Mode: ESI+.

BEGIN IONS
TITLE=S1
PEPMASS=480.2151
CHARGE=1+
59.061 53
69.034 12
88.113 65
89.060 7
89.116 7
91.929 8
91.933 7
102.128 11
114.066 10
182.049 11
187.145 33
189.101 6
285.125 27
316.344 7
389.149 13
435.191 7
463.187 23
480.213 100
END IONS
Ranked ion formulas (unconfirmed): C26H30N3O6+, score 0.27. Fragments with one fitting formula: 102.128 C6H16N+, 89.060 C4H9O2+, 88.113 C5H14N+, 59.061 C2H7N2+. Retention time: 105 s.

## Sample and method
Source: Homo sapiens
Mass spectrometer: Q-Exactive
Preparation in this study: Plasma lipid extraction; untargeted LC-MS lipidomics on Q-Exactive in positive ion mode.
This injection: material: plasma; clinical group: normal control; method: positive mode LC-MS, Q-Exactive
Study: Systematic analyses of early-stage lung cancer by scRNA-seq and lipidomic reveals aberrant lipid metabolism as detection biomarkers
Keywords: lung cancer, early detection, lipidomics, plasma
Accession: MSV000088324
